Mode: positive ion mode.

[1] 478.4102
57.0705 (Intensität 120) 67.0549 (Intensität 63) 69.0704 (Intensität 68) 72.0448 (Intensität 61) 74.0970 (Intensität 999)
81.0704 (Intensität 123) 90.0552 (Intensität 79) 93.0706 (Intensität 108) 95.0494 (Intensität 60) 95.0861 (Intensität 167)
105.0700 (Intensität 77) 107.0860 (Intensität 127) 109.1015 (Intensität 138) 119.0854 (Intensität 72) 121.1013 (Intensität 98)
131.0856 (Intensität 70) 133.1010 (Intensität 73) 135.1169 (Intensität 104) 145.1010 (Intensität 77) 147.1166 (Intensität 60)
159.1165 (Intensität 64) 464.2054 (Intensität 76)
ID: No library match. No confident formula. Low-mass fragments fit 119.0854 C9H11+, 109.1015 C8H13+, 107.0860 C8H11+, 105.0700 C8H9+, 95.0494 C6H7O+, 90.0552 C3H8NO2+, 81.0704 C6H9+, 72.0448 C3H6NO+. RT 423 s.

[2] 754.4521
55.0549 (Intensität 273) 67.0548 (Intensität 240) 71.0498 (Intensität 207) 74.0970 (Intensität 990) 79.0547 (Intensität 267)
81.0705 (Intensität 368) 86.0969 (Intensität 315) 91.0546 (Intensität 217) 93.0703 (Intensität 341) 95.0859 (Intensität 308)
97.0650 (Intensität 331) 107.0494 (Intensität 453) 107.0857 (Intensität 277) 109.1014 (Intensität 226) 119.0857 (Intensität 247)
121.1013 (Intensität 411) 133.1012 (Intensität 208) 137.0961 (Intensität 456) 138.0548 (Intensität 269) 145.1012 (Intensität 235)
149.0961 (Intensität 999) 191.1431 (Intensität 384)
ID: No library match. No confident formula. Low-mass fragments fit 149.0961 C10H13O+, 138.0548 C7H8NO2+, 137.0961 C9H13O+, 119.0857 C9H11+, 109.1014 C8H13+, 107.0857 C8H11+, 107.0494 C7H7O+, 97.0650 C6H9O+, 95.0859 C7H11+, 93.0703 C7H9+, 91.0546 C7H7+, 86.0969 C5H12N+, 79.0547 C6H7+. Possible markers: 91.0546 (benzyl or tropylium), 86.0969 (leucine or isoleucine immonium). RT 423 s.

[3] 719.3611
74.0970 (Intensität 585) 81.0704 (Intensität 189) [C6H9+] 93.0704 (Intensität 148) [C7H9+] 95.0859 (Intensität 196) [C7H11+] 107.0858 (Intensität 190) [C8H11+]
109.1012 (Intensität 153) [C8H13+] 119.0859 (Intensität 131) [C9H11+] 121.1014 (Intensität 141) 133.1013 (Intensität 141) 135.1169 (Intensität 113)
147.1170 (Intensität 119) 149.0962 (Intensität 103) [C10H13O+] 217.2358 (Intensität 131) 505.2943 (Intensität 130) [C30H42NaO5+] 523.3023 (Intensität 419) [C30H44NaO6+]
524.3054 (Intensität 167) 525.3184 (Intensität 136) [C30H46NaO6+] 541.3146 (Intensität 256) [C30H46NaO7+] 701.3503 (Intensität 999) [C36H54NaO12+] 702.3533 (Intensität 494)
703.3652 (Intensität 492) 704.3652 (Intensität 137)
ID: C36H56NaO13+; most likely C36H56O13 as [M+Na]+. No structure assigned. This ion alone may not settle the call. Estimated probability 0.73. RT 423 s.

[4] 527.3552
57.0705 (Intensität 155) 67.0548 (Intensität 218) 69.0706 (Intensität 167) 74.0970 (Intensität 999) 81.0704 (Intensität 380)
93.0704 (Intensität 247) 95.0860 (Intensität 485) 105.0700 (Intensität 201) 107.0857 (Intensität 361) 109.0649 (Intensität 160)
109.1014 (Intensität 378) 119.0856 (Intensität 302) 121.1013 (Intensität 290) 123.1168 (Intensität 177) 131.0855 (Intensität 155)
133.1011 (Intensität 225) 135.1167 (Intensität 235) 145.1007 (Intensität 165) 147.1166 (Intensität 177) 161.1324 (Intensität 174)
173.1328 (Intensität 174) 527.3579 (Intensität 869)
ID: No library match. No confident formula. Low-mass fragments fit 173.1328 C13H17+, 161.1324 C12H17+, 119.0856 C9H11+, 109.1014 C8H13+, 109.0649 C7H9O+, 107.0857 C8H11+, 105.0700 C8H9+, 95.0860 C7H11+, 93.0704 C7H9+, 81.0704 C6H9+. RT 424 s.

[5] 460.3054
55.0548 (Intensität 49) [C4H7+] 57.0706 (Intensität 124) [C4H9+] 67.0549 (Intensität 71) [C5H7+] 69.0705 (Intensität 72) [C5H9+] 74.0970 (Intensität 999) [C4H12N+]
75.1001 (Intensität 51) 81.0704 (Intensität 119) [C6H9+] 83.0858 (Intensität 67) [C6H11+] 93.0704 (Intensität 90) [C7H9+] 95.0860 (Intensität 138) [C7H11+]
105.0701 (Intensität 56) [C8H9+] 107.0857 (Intensität 100) [C8H11+] 109.1015 (Intensität 117) [C8H13+] 119.0853 (Intensität 62) [C9H11+] 121.1011 (Intensität 94)
123.1167 (Intensität 49) 133.1012 (Intensität 91) 135.1167 (Intensität 68) 137.0605 (Intensität 57) [C8H9O2+] 145.1007 (Intensität 54)
147.1164 (Intensität 55) 159.1165 (Intensität 45)
ID: Best ion formula, uncertain: C27H42NO5+. A better scan would help confirm this. Estimated probability 0.75. RT 424 s.

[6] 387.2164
57.0705 (Intensität 41) [C4H9+] 67.0547 (Intensität 50) [C5H7+] 69.0704 (Intensität 66) [C5H9+] 74.0970 (Intensität 111) 81.0705 (Intensität 110) [C6H9+]
83.0858 (Intensität 41) [C6H11+] 93.0701 (Intensität 61) [C7H9+] 95.0859 (Intensität 93) [C7H11+] 107.0856 (Intensität 74) [C8H11+] 109.1014 (Intensität 66) [C8H13+]
119.0853 (Intensität 50) [C9H11+] 121.1010 (Intensität 61) 123.1167 (Intensität 45) 131.0853 (Intensität 49) 133.1010 (Intensität 56)
145.1009 (Intensität 41) 147.1166 (Intensität 47) 157.1010 (Intensität 63) [C12H13+] 161.0959 (Intensität 43) [C11H13O+] 183.1163 (Intensität 69) [C14H15+]
203.1064 (Intensität 999) [C13H15O2+] 204.1101 (Intensität 150)
ID: C23H31O5+; most likely C23H30O5 as [M+H]+. No structure assigned. Estimated probability 0.89. RT 424 s.

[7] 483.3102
67.0548 (Intensität 332) [C5H7+] 74.0970 (Intensität 999) 81.0704 (Intensität 750) [C6H9+] 93.0703 (Intensität 811) [C7H9+] 95.0859 (Intensität 877) [C7H11+]
105.0701 (Intensität 382) [C8H9+] 107.0858 (Intensität 645) [C8H11+] 109.1013 (Intensität 462) [C8H13+] 119.0857 (Intensität 482) [C9H11+] 121.0650 (Intensität 266) [C8H9O+]
121.1013 (Intensität 656) 123.0807 (Intensität 247) [C8H11O+] 131.0856 (Intensität 249) 133.1013 (Intensität 614) 135.1169 (Intensität 418)
145.1011 (Intensität 356) 147.1167 (Intensität 351) 149.0960 (Intensität 270) [C10H13O+] 157.1011 (Intensität 271) [C12H13+] 159.1165 (Intensität 392)
161.1323 (Intensität 273) [C12H17+] 173.1326 (Intensität 284) [C13H17+]
ID: Best ion formula, uncertain: C30H43O5+. This ion alone may not settle the call. Estimated probability 0.81. RT 425 s.

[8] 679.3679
67.0549 (Intensität 398) [C5H7+] 69.0706 (Intensität 297) [C5H9+] 74.0971 (Intensität 976) 81.0704 (Intensität 760) [C6H9+] 93.0704 (Intensität 834) [C7H9+]
95.0860 (Intensität 999) [C7H11+] 105.0702 (Intensität 434) [C8H9+] 107.0859 (Intensität 827) [C8H11+] 109.1014 (Intensität 580) [C8H13+] 119.0857 (Intensität 575) [C9H11+]
121.1013 (Intensität 821) 131.0857 (Intensität 375) 133.1013 (Intensität 582) 135.1170 (Intensität 491) 145.1014 (Intensität 445)
147.1168 (Intensität 381) 149.0961 (Intensität 309) [C10H13O+] 157.1010 (Intensität 312) [C12H13+] 159.1170 (Intensität 504) 161.1321 (Intensität 363) [C12H17+]
171.1167 (Intensität 301) [C13H15+] 187.1486 (Intensität 309) [C14H19+]
ID: Best ion formula, uncertain: C36H55O12+. Estimated probability 0.65. RT 425 s.

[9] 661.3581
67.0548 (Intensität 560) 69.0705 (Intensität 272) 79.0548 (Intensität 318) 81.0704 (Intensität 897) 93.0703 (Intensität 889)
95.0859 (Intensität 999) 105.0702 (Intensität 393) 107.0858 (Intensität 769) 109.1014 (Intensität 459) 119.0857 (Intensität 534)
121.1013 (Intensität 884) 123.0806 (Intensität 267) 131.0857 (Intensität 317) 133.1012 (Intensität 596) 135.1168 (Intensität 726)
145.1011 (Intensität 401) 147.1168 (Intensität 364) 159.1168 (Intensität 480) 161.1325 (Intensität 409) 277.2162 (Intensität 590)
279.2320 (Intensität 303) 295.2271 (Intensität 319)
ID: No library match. No confident formula. Low-mass fragments fit 161.1325 C12H17+, 123.0806 C8H11O+, 119.0857 C9H11+, 109.1014 C8H13+, 107.0858 C8H11+, 105.0702 C8H9+, 95.0859 C7H11+, 93.0703 C7H9+, 81.0704 C6H9+, 79.0548 C6H7+. RT 426 s.

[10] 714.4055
57.0706 (Intensität 169) [C4H9+] 67.0548 (Intensität 185) [C5H7+] 74.0970 (Intensität 999) 81.0705 (Intensität 391) [C6H9+] 93.0702 (Intensität 342) [C7H9+]
95.0860 (Intensität 438) [C7H11+] 105.0702 (Intensität 207) [C8H9+] 107.0858 (Intensität 384) [C8H11+] 109.0651 (Intensität 162) [C7H9O+] 109.1014 (Intensität 294) [C8H13+]
119.0856 (Intensität 292) [C9H11+] 121.1013 (Intensität 273) 123.1169 (Intensität 158) 133.1011 (Intensität 255) 135.1170 (Intensität 191)
145.1013 (Intensität 225) 147.1166 (Intensität 186) 149.0962 (Intensität 192) [C10H13O+] 157.1014 (Intensität 155) [C12H13+] 159.1170 (Intensität 228)
171.1166 (Intensität 175) [C13H15+] 173.1322 (Intensität 154) [C13H17+]
ID: Best ion formula, uncertain: C36H60NO13+. Estimated probability 0.79. RT 426 s.

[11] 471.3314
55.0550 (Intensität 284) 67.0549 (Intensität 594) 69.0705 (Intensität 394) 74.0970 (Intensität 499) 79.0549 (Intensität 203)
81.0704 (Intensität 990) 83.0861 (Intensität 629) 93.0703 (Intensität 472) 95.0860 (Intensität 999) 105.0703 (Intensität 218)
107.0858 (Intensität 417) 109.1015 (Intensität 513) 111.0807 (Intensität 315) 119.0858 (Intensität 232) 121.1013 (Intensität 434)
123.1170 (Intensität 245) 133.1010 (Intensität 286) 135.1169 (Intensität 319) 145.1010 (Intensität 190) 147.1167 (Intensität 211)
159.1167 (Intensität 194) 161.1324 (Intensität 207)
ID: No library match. No confident formula. Low-mass fragments fit 161.1324 C12H17+, 119.0858 C9H11+, 111.0807 C7H11O+, 109.1015 C8H13+, 107.0858 C8H11+, 105.0703 C8H9+, 95.0860 C7H11+, 93.0703 C7H9+, 83.0861 C6H11+. RT 426 s.

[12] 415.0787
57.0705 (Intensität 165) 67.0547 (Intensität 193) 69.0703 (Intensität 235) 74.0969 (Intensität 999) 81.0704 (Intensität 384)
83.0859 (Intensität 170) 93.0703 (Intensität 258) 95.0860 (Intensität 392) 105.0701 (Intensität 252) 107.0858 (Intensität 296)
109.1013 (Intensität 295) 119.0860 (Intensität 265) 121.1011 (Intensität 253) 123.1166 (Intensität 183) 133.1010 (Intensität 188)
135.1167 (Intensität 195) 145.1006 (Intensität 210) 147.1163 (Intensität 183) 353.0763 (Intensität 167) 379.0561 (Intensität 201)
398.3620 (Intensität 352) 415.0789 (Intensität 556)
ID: Composition C22H16NaO7+; not identified further. This ion alone may not settle the call. RT 427 s.

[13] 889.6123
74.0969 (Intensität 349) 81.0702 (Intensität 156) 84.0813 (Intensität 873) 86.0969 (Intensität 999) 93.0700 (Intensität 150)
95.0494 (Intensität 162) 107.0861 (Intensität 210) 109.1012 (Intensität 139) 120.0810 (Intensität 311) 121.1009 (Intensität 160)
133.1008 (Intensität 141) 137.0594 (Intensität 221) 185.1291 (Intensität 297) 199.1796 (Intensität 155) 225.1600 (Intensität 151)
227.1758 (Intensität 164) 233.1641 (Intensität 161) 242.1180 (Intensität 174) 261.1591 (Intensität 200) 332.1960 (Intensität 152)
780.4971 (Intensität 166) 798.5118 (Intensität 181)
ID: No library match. No confident formula. Low-mass fragments fit 120.0810 C8H10N+, 109.1012 C8H13+, 107.0861 C8H11+, 95.0494 C6H7O+, 93.0700 C7H9+, 86.0969 C5H12N+, 84.0813 C5H10N+, 81.0702 C6H9+, 74.0969 C4H12N+. Possible markers: 120.0810 (phenylalanine immonium), 86.0969 (leucine or isoleucine immonium), 84.0813 (lysine or pipecolate immonium). RT 427 s.

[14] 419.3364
57.0706 (Intensität 790) [C4H9+] 67.0549 (Intensität 507) [C5H7+] 69.0706 (Intensität 473) [C5H9+] 71.0861 (Intensität 587) [C5H11+] 74.0970 (Intensität 819)
79.0548 (Intensität 270) [C6H7+] 81.0704 (Intensität 999) [C6H9+] 83.0861 (Intensität 312) [C6H11+] 85.1019 (Intensität 246) [C6H13+] 93.0702 (Intensität 596) [C7H9+]
95.0859 (Intensität 973) [C7H11+] 105.0704 (Intensität 298) [C8H9+] 107.0858 (Intensität 544) [C8H11+] 109.1014 (Intensität 458) [C8H13+] 119.0859 (Intensität 390) [C9H11+]
121.1015 (Intensität 599) 133.1017 (Intensität 338) 135.1170 (Intensität 472) 145.1014 (Intensität 247) 147.1170 (Intensität 275)
149.0232 (Intensität 321) 347.2935 (Intensität 289)
ID: C23H47O6+; most likely C23H46O6 as [M+H]+. No structure assigned. Estimated probability 0.76. RT 428 s.
Chance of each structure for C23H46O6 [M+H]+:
- 0.14 9,10,12,13-tetrahydroxytricosanoic acid, CCCCCCCCCCC(O)C(O)CC(O)C(O)CCCCCCCC(=O)O
- 0.03 CCCCCCCCCC(O)C(O)CCC(O)C(O)CCCCCCCC(=O)O (in silico)
- 0.83 something else

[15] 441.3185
57.0705 (Intensität 155) [C4H9+] 67.0548 (Intensität 178) [C5H7+] 69.0703 (Intensität 238) [C5H9+] 74.0970 (Intensität 641) 81.0705 (Intensität 352) [C6H9+]
83.0860 (Intensität 178) [C6H11+] 93.0704 (Intensität 209) [C7H9+] 95.0859 (Intensität 336) [C7H11+] 105.0700 (Intensität 194) [C8H9+] 107.0857 (Intensität 251) [C8H11+]
109.1015 (Intensität 215) [C8H13+] 119.0857 (Intensität 170) [C9H11+] 121.1014 (Intensität 210) 123.1171 (Intensität 169) 133.1010 (Intensität 192)
135.1167 (Intensität 180) 145.1008 (Intensität 156) 147.1169 (Intensität 176) 159.1168 (Intensität 132) 173.1322 (Intensität 144) [C13H17+]
216.7850 (Intensität 264) 441.3180 (Intensität 999) [C23H46NaO6+ (precursor)]
ID: C23H46NaO6+; most likely C23H46O6 as [M+Na]+. No structure assigned. This ion alone may not settle the call. Estimated probability 0.72. RT 428 s.

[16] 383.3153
55.0547 (Intensität 190) [C4H7+] 57.0706 (Intensität 368) [C4H9+] 67.0548 (Intensität 397) [C5H7+] 69.0704 (Intensität 290) [C5H9+] 74.0970 (Intensität 999)
81.0705 (Intensität 619) [C6H9+] 83.0858 (Intensität 219) [C6H11+] 91.0546 (Intensität 192) [C7H7+] 93.0701 (Intensität 378) [C7H9+] 95.0491 (Intensität 182) [C6H7O+]
95.0859 (Intensität 641) [C7H11+] 105.0699 (Intensität 249) [C8H9+] 107.0858 (Intensität 524) [C8H11+] 109.1014 (Intensität 407) [C8H13+] 119.0859 (Intensität 256) [C9H11+]
121.1015 (Intensität 351) 131.0852 (Intensität 215) 133.1007 (Intensität 228) 135.1167 (Intensität 209) 145.1006 (Intensität 236)
159.1164 (Intensität 254) 171.1161 (Intensität 224) [C13H15+]
ID: Best ion formula, uncertain: C23H43O4+. Estimated probability 0.60. RT 429 s.

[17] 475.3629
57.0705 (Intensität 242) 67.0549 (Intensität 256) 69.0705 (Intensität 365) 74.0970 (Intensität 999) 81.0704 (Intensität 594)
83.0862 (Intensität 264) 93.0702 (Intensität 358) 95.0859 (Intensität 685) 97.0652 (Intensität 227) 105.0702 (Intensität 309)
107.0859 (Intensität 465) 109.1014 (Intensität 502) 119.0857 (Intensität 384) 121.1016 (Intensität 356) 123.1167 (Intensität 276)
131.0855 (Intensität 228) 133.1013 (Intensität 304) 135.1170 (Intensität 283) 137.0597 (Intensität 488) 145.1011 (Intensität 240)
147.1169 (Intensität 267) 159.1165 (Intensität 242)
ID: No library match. No confident formula. Low-mass fragments fit 137.0597 C8H9O2+, 119.0857 C9H11+, 109.1014 C8H13+, 107.0859 C8H11+, 105.0702 C8H9+, 97.0652 C6H9O+, 95.0859 C7H11+, 93.0702 C7H9+, 74.0970 C4H12N+. RT 429 s.

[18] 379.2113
67.0549 (Intensität 310) [C5H7+] 69.0704 (Intensität 223) [C5H9+] 74.0970 (Intensität 999) 79.0548 (Intensität 259) [C6H7+] 81.0704 (Intensität 724) [C6H9+]
93.0702 (Intensität 393) [C7H9+] 95.0496 (Intensität 317) [C6H7O+] 95.0859 (Intensität 519) [C7H11+] 105.0700 (Intensität 262) [C8H9+] 107.0858 (Intensität 382) [C8H11+]
109.0650 (Intensität 278) [C7H9O+] 109.1015 (Intensität 333) [C8H13+] 119.0859 (Intensität 313) [C9H11+] 121.1012 (Intensität 396) 133.1012 (Intensität 291)
137.0600 (Intensität 249) [C8H9O2+] 145.1015 (Intensität 359) 149.0959 (Intensität 264) [C10H13O+] 159.1166 (Intensität 257) 173.0961 (Intensität 250) [C12H13O+]
191.1781 (Intensität 229) 301.1791 (Intensität 217)
ID: C21H31O6+; most likely C21H30O6 as [M+H]+. No structure assigned. Estimated probability 0.75. RT 430 s.

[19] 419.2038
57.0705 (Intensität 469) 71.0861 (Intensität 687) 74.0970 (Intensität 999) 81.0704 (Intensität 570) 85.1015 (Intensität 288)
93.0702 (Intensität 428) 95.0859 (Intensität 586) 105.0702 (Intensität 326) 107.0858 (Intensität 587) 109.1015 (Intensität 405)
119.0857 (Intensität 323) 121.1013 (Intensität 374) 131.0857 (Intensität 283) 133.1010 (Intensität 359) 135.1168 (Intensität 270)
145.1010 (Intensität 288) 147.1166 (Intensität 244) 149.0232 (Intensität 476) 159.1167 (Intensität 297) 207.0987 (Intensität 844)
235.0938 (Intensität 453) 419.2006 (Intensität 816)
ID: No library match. No confident formula. Low-mass fragments fit 149.0232 C8H5O3+, 119.0857 C9H11+, 109.1015 C8H13+, 107.0858 C8H11+, 105.0702 C8H9+, 95.0859 C7H11+, 93.0702 C7H9+, 85.1015 C6H13+. Possible markers: 149.0232 (phthalate). RT 430 s.

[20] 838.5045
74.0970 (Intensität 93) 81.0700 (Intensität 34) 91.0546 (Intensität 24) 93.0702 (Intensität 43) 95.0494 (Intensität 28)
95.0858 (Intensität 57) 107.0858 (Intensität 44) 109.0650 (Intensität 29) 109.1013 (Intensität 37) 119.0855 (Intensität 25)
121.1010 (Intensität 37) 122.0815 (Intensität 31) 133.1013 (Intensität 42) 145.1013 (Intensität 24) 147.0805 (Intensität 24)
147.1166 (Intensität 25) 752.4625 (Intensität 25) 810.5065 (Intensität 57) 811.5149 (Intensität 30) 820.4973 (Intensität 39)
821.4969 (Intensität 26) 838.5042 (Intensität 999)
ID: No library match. No confident formula. Low-mass fragments fit 122.0815 C4H12NO3+, 119.0855 C9H11+, 109.1013 C8H13+, 109.0650 C7H9O+, 107.0858 C8H11+, 95.0858 C7H11+, 95.0494 C6H7O+, 93.0702 C7H9+, 91.0546 C7H7+, 81.0700 C6H9+. Possible markers: 91.0546 (benzyl or tropylium). RT 432 s.

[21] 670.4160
67.0549 (Intensität 331) [C5H7+] 74.0970 (Intensität 823) 81.0704 (Intensität 607) [C6H9+] 83.0496 (Intensität 434) [C5H7O+] 93.0703 (Intensität 525) [C7H9+]
95.0859 (Intensität 674) [C7H11+] 107.0858 (Intensität 538) [C8H11+] 109.1014 (Intensität 363) [C8H13+] 119.0855 (Intensität 320) [C9H11+] 121.1015 (Intensität 466)
127.0754 (Intensität 999) [C7H11O2+] 133.1012 (Intensität 360) 135.1169 (Intensität 367) 137.0597 (Intensität 413) [C8H9O2+] 145.1011 (Intensität 320)
147.0440 (Intensität 344) [C9H7O2+] 147.1168 (Intensität 329) 159.1167 (Intensität 330) 185.1323 (Intensität 245) [C14H17+] 477.2968 (Intensität 265)
495.3079 (Intensität 958) 513.3189 (Intensität 410)
ID: Best ion formula, uncertain: C35H60NO11+. Estimated probability 0.88. RT 432 s.

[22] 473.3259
67.0549 (Intensität 325) [C5H7+] 69.0705 (Intensität 382) [C5H9+] 74.0970 (Intensität 999) 79.0547 (Intensität 269) [C6H7+] 81.0704 (Intensität 711) [C6H9+]
83.0860 (Intensität 423) [C6H11+] 93.0703 (Intensität 694) [C7H9+] 95.0859 (Intensität 959) [C7H11+] 107.0857 (Intensität 694) [C8H11+] 109.1015 (Intensität 631) [C8H13+]
119.0858 (Intensität 430) [C9H11+] 121.1013 (Intensität 628) 123.1170 (Intensität 343) 127.0755 (Intensität 339) [C7H11O2+] 133.1012 (Intensität 417)
135.1168 (Intensität 517) 137.0597 (Intensität 330) [C8H9O2+] 145.1013 (Intensität 402) 147.1165 (Intensität 337) 149.0961 (Intensität 290) [C10H13O+]
159.1165 (Intensität 366) 161.1324 (Intensität 330) [C12H17+]
ID: Composition C29H45O5+; not identified further. Class: Prenol lipids. Estimated probability 1.00. RT 433 s.

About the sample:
Source given for the study: environmental samples
Acquired on: Q Exactive HF
Preparation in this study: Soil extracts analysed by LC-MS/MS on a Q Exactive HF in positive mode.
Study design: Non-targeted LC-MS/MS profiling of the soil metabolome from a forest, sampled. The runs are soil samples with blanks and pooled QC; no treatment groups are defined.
Method: positive mode LC-MS/MS, Q Exactive HF
Setting: forest
Material: forest soil
Title: Tuebingen Forest Soil Meta-Metabolome
